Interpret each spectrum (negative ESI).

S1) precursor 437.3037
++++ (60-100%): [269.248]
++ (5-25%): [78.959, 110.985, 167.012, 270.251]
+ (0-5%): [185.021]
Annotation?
Ion formula probably C22H46O6P-. Confidence 0.79. Collision energy 27.5.
Peak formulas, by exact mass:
m/z 78.959 O3P-
m/z 110.985 CH4O4P-
m/z 167.012 C4H8O5P-
m/z 269.248 C17H33O2-
Ranked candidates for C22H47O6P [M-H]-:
mLPA(O-18:0), CCCCCCCCCCCCCCCCCCOCC(O)COP(=O)(O)OC: 0.34
CCCCCCCCCCCCCCCCOCC(COCC)OP(=O)(O)OC: 0.13
(2-methoxy-3-octadecoxypropyl) dihydrogen phosphate, CCCCCCCCCCCCCCCCCCOCC(COP(=O)(O)O)OC: 0.03
other: 0.50

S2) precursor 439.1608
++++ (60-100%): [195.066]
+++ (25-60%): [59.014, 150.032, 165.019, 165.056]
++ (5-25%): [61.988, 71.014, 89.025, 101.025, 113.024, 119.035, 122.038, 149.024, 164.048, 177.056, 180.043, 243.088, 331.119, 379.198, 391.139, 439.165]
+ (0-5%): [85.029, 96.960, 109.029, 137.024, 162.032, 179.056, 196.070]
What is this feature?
[M-H]- of C21H28O10; best candidate, uncertain: COc1cc(C(O)C(CO)Oc2c(OC)cc(C(O)C(O)CO)cc2OC)ccc1O. Confidence 0.63. Collision energy 27.5.
Peak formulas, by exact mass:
m/z 59.014 C2H3O2-
m/z 71.014 C3H3O2-
m/z 89.025 C3H5O3-
m/z 101.025 C4H5O3-
m/z 109.029 C6H5O2-
m/z 113.024 C5H5O3-
m/z 119.035 C4H7O4-
m/z 137.024 C7H5O3-
m/z 149.024 C8H5O3-
m/z 150.032 C8H6O3-•
m/z 165.019 C8H5O4-
m/z 165.056 C9H9O3-
m/z 177.056 C10H9O3-
m/z 180.043 C9H8O4-•
m/z 195.066 C10H11O4-
m/z 243.088 C11H15O6-
m/z 331.119 C18H19O6-
m/z 391.139 C20H23O8- (loss of CH4O2)
m/z 439.165 C21H27O10- precursor
Ranked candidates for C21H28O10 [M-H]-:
COc1cc(C(O)C(CO)Oc2c(OC)cc(C(O)C(O)CO)cc2OC)ccc1O: 0.63
other: 0.37

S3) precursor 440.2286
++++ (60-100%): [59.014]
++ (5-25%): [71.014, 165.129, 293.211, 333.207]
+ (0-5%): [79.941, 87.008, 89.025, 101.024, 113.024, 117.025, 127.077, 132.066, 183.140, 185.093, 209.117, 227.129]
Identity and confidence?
Ion formula probably C22H34NO8-. Confidence 0.79. Collision energy 27.5.
Peak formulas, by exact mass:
m/z 59.014 C2H3O2-
m/z 71.014 C3H3O2-
m/z 87.008 C3H3O3-
m/z 101.024 C4H5O3-
m/z 113.024 C5H5O3-
m/z 165.129 C11H17O-
m/z 183.140 C11H19O2-
m/z 227.129 C12H19O4-
m/z 333.207 C20H29O4-

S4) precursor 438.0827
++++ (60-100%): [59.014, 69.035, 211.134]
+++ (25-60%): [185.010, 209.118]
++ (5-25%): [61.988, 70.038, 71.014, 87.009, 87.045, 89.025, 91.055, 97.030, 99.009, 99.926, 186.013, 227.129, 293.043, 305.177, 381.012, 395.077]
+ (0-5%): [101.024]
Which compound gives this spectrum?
Mass differences fit HNCO to 395.077. By mass alone: 99.009 C4H3O3-, 97.030 C5H5O2-, 91.055 C7H7-, 89.025 C3H5O3-, 87.045 C4H7O2-, 87.009 C3H3O3-, 71.014 C3H3O2-, 69.035 C4H5O-, 59.014 C2H3O2-. Tentative formulas, best first: C14H20N3O11S- (score 0.17, explains 90%). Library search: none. Collision energy 27.5.

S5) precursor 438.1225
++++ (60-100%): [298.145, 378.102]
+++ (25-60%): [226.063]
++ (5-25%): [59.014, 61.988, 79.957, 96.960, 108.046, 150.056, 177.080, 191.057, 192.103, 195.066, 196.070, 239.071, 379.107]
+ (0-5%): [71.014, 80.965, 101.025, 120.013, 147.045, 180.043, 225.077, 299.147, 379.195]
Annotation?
Ion formula probably C20H24NO8S-. Confidence 0.59. Collision energy 27.5.
Peak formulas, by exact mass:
m/z 59.014 C2H3O2-
m/z 80.965 HO3S-
m/z 96.960 HO4S-
m/z 108.046 C6H6NO-
m/z 150.056 C8H8NO2-
m/z 191.057 C7H11O6-
m/z 192.103 C11H14NO2-
m/z 195.066 C10H11O4-
m/z 226.063 C14H10O3-•
m/z 239.071 C15H11O3-
m/z 298.145 C18H20NO3-
m/z 378.102 C18H20NO6S- (loss of C2H4O2)

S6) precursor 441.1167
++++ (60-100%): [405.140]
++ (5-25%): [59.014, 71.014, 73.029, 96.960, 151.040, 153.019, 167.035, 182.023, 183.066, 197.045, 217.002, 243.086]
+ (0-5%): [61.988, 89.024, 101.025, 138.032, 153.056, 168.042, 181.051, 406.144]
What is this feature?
Mass differences fit HCl to 405.140. By mass alone: 151.040 C8H7O3-, 73.029 C3H5O2-, 71.014 C3H3O2-, 59.014 C2H3O2-. No formula scored well. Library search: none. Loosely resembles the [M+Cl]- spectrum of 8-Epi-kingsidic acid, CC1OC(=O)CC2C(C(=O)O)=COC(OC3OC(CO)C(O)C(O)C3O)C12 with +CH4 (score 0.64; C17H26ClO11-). Collision energy 27.5.

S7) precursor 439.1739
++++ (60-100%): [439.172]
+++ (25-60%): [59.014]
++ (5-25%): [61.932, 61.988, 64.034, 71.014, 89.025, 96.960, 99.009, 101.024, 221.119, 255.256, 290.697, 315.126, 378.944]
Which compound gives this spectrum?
By mass alone: 101.024 C4H5O3-, 99.009 C4H3O3-, 89.025 C3H5O3-, 71.014 C3H3O2-, 59.014 C2H3O2-. Possible markers: 89.025 (lactate). No formula scored well. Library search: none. Collision energy 27.5.

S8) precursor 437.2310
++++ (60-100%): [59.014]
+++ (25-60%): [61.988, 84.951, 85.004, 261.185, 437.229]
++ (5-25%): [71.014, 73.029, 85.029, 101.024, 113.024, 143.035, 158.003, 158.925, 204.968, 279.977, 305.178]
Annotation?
By mass alone: 143.035 C6H7O4-, 113.024 C5H5O3-, 101.024 C4H5O3-, 85.029 C4H5O2-, 73.029 C3H5O2-, 71.014 C3H3O2-, 59.014 C2H3O2-. No formula scored well. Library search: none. Collision energy 27.5.

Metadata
Organism listed for the study: Rostellularia procumbens
Acquired on: Q Exactive
Project: Reference metabolome of Rostellularia procumbens, several tissues, redundant spectra removed
